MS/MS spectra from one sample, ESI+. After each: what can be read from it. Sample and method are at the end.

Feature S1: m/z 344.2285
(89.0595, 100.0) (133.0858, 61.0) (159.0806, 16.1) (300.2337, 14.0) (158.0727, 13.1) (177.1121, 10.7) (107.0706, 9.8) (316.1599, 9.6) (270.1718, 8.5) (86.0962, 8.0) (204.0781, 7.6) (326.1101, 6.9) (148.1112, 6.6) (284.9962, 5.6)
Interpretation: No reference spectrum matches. No confident formula. Small ions: 133.0858 C6H13O3+, 107.0706 C4H11O3+, 89.0595 C4H9O2+, 86.0962 C5H12N+. Commonly read as 133.0858 (polyethylene glycol unit), 89.0595 (polyethylene glycol unit), though other structures fit. Eluted at 4.5 min.

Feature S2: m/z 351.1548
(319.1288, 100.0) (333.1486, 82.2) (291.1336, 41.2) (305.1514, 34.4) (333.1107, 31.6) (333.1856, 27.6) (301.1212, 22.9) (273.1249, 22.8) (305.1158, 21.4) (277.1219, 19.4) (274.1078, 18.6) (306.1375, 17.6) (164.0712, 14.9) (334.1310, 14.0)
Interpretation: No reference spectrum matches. No confident formula. Mass differences fit CH4O to 319.1288, C2H4O2 to 291.1336. Eluted at 4.6 min.

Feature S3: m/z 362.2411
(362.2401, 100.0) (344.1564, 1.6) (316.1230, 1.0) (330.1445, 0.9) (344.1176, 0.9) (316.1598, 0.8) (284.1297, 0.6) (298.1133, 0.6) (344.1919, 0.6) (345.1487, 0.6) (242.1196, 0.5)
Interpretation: The ion is C18H33N3NaO3+. This ion alone may not settle the call. Eluted at 4.4 min.

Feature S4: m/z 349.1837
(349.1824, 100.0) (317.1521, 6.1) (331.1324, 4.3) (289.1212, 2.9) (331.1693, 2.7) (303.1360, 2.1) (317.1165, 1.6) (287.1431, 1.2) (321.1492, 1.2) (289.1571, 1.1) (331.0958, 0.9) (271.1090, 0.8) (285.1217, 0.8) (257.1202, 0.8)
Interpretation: Ion formula probably C14H30NaO8+. This ion alone may not settle the call. Eluted at 4.3 min.

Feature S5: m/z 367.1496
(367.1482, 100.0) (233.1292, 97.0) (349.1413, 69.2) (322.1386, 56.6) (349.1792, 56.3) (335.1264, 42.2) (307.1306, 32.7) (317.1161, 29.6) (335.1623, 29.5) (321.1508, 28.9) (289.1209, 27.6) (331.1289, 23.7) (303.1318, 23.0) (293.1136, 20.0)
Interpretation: Ion formula probably C17H23N2O7+. The call may need more than this one scan. Eluted at 4.4 min.

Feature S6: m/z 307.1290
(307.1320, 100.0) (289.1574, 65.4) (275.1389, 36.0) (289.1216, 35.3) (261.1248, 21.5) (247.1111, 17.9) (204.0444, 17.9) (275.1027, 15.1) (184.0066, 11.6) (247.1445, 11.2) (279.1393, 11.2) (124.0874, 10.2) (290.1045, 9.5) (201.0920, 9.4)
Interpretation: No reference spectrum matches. No confident formula. Mass differences fit CH4O to 275.1027. Eluted at 4.8 min.

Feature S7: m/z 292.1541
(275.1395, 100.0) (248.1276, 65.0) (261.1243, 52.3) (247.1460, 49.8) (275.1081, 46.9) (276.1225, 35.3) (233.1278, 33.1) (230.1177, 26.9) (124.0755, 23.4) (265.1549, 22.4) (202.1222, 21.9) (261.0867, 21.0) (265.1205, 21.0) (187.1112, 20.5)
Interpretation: Likely calcium adduct ion: CaC11H25N4ONa+. Estimated probability 0.68. Eluted at 4.6 min.

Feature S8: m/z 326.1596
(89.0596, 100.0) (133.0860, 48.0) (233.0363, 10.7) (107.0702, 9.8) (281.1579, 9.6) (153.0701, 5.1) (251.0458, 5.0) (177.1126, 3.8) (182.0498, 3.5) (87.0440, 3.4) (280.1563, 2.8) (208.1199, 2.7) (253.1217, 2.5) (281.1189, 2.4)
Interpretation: Ion formula probably C16H24NO6+. Estimated probability 0.58. Eluted at 4.5 min.
Peak assignments: 89.0596 = C4H9O2+ | 107.0702 = C4H11O3+ | 133.0860 = C6H13O3+ | 153.0701 = C12H9+

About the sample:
Source given for the study: environmental samples
Instrument: Q Exactive
Preparation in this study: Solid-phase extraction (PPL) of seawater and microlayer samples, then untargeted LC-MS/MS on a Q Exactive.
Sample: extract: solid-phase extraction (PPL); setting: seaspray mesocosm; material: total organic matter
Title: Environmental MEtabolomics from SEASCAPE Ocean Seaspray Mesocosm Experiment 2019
